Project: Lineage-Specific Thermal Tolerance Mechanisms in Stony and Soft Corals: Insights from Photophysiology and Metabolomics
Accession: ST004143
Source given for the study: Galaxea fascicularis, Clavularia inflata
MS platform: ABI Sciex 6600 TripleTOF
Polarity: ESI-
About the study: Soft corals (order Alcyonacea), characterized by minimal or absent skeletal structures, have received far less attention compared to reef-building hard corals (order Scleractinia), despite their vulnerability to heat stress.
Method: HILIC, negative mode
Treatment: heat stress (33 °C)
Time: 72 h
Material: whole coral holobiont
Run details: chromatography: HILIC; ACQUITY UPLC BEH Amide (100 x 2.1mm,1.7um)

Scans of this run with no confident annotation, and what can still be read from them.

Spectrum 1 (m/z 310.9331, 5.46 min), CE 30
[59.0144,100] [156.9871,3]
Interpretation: Reads as salt cluster ion (C4H10O9PK2-). Confidence 0.96.

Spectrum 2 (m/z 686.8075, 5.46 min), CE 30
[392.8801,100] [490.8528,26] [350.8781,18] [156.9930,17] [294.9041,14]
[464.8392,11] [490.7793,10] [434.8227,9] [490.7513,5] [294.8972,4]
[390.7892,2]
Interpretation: Likely inorganic or metal-containing ion. Confidence 0.80.

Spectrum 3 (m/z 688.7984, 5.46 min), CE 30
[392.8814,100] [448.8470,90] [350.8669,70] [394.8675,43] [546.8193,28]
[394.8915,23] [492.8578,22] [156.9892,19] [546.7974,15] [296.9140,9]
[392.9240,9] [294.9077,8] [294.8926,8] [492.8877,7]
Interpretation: Likely inorganic or metal-containing ion. Confidence 0.80.

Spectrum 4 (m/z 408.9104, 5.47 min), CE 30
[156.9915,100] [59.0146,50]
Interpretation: Reads as salt cluster ion (C5H8O14SNa2K-). A better scan would help confirm this. Confidence 0.79.

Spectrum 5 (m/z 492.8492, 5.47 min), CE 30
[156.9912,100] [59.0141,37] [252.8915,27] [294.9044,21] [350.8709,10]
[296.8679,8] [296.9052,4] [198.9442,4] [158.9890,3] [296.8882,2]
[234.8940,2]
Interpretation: Likely inorganic or metal-containing ion. Confidence 0.80.

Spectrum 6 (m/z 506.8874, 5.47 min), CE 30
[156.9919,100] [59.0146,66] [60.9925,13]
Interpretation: Reads as salt cluster ion (C4H6O13F6P2Na3-). A better scan would help confirm this. Confidence 0.76.

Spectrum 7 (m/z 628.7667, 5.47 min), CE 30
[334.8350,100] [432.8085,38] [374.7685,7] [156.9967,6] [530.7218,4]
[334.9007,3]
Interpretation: Likely inorganic or metal-containing ion. Confidence 0.80.

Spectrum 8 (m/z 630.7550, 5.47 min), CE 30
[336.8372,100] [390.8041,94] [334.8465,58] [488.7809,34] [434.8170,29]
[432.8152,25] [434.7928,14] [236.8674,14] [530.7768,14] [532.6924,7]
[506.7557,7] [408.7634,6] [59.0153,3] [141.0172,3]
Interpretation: Likely inorganic or metal-containing ion. Confidence 0.80.

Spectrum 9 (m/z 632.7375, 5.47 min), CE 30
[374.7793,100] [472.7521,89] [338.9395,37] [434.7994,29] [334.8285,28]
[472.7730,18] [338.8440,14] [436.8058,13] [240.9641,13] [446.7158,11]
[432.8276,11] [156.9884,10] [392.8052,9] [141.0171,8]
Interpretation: Likely inorganic or metal-containing ion. Confidence 0.80.

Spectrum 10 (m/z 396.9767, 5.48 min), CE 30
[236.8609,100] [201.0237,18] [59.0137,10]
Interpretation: Likely inorganic or metal-containing ion. Confidence 0.80. The spectrum may be mixed.

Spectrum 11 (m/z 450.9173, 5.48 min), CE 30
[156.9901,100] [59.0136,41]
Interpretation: Reads as salt cluster ion (C2H9O12F3PNa6-). A better scan would help confirm this. Confidence 0.88. The spectrum may be mixed.

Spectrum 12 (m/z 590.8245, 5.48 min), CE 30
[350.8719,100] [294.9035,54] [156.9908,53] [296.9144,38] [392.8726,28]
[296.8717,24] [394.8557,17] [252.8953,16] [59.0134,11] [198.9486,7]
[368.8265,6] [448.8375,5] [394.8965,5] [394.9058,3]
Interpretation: Likely inorganic or metal-containing ion. Confidence 0.80.

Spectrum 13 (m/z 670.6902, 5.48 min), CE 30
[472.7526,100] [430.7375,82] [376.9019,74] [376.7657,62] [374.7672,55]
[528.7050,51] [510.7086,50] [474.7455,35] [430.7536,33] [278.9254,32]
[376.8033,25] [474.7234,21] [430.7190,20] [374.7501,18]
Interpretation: Likely inorganic or metal-containing ion. A better scan would help confirm this. Confidence 0.78.

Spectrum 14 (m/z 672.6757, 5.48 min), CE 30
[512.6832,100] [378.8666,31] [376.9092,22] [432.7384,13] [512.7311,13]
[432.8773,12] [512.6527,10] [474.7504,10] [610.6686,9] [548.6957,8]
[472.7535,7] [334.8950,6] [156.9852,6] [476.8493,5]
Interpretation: Likely inorganic or metal-containing ion. A better scan would help confirm this. Confidence 0.78.

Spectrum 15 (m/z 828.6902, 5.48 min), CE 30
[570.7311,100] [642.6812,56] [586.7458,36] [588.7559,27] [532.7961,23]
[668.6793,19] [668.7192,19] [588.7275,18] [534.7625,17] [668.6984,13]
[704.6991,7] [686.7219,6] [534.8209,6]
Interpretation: Tentative composition C48H94NO9-. A better scan would help confirm this. Some main peaks are unassigned, so the spectrum may be mixed.

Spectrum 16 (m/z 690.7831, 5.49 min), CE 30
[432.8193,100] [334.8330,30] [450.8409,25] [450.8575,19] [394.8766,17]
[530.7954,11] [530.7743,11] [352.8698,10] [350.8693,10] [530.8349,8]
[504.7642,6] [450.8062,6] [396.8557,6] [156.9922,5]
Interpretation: Likely inorganic or metal-containing ion. A better scan would help confirm this. Confidence 0.78.

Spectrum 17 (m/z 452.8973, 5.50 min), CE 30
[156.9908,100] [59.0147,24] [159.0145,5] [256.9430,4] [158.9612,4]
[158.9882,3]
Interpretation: Reads as salt cluster ion (C4H6N2O15Na4K-). Confidence 0.90. The spectrum may be mixed.

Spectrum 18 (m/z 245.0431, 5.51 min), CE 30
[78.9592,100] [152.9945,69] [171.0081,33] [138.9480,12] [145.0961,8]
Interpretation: Tentative composition C7H14ClO7-. Another ion of the same compound would help confirm this.

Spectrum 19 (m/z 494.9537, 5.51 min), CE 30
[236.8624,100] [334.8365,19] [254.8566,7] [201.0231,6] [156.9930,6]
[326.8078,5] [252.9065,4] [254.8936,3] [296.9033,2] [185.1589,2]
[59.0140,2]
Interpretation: Likely inorganic or metal-containing ion. Confidence 0.80. The spectrum may be mixed.

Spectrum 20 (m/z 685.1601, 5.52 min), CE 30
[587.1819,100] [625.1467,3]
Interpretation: Tentative composition C29H33O19-. Another ion of the same compound would help confirm this. Some main peaks are unassigned, so the spectrum may be mixed.

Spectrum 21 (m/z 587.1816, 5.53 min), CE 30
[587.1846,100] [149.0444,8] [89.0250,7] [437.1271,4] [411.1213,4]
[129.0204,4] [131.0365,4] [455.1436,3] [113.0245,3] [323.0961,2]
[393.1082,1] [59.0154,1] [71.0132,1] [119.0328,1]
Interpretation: C22H35O18-; most likely C22H36O18 as [M-H]-. No structure assigned. Class: Organooxygen compounds. Confidence 0.82.
Peak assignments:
  71.0132 C3H3O2-
  89.0250 C3H5O3-
  113.0245 C5H5O3-
  129.0204 C5H5O4-
  149.0444 C5H9O5-
  323.0961 C12H19O10-
  437.1271 C17H25O13-
  455.1436 C17H27O14-
  587.1846 precursor

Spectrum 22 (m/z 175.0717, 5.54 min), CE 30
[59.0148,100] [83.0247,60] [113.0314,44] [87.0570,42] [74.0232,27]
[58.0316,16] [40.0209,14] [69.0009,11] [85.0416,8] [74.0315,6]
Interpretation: C6H11N2O4-; most likely C6H12N2O4 as [M-H]-. No structure assigned. Class: Carboxylic acids and derivatives. Confidence 0.85. The spectrum may be mixed.
Peak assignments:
  59.0148 C2H3O2-
  83.0247 C3H3N2O- (C3H8O3 lost)
  85.0416 C3H5N2O- (C3H6O3 lost)
  87.0570 C3H7N2O- (C3H4O3 lost)

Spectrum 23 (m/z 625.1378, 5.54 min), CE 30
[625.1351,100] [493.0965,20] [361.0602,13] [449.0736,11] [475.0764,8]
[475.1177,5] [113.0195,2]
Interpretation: Ranked ion formulas (unconfirmed): C38H23F2N2O3S- 0.22; C41H22FN2O2S- 0.15. Neutral losses: C5H8O4 to 493.0965.

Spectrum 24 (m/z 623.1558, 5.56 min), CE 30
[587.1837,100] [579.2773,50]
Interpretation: C22H36ClO18-; most likely C22H36O18 as [M+Cl]-. No structure assigned. Another ion of the same compound would help confirm this. Confidence 0.75.
Peak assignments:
  587.1837 C22H35O18- (HCl lost)

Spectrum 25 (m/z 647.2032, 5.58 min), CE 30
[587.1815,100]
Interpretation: C24H39O20-; most likely C22H36O18 as [M+CH3COO]-. No structure assigned. Class: Organooxygen compounds. Another ion of the same compound would help confirm this. Confidence 0.79.
Peak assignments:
  587.1815 C22H35O18- (C2H4O2 lost)

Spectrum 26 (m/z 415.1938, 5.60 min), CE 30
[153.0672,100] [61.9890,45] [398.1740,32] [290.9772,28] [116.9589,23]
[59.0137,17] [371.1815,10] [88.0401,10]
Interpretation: By mass alone: 88.0401 C3H6NO2-, 59.0137 C2H3O2-.

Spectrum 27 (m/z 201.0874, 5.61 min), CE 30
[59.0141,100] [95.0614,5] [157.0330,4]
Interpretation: C8H13N2O4-; most likely C8H14N2O4 as [M-H]-. No structure assigned. Confidence 0.78. The spectrum may be mixed.
Peak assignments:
  59.0141 C2H3O2-
  95.0614 C5H7N2-

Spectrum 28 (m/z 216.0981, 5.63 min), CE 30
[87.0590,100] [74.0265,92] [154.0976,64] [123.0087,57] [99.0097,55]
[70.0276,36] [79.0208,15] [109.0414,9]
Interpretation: The ion is C8H14N3O4-. A better scan would help confirm this.

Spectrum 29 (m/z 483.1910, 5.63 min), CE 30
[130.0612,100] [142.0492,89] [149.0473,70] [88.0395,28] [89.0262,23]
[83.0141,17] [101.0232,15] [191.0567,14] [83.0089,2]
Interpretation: By mass alone: 88.0395 C3H6NO2-, 83.0141 C4H3O2-.
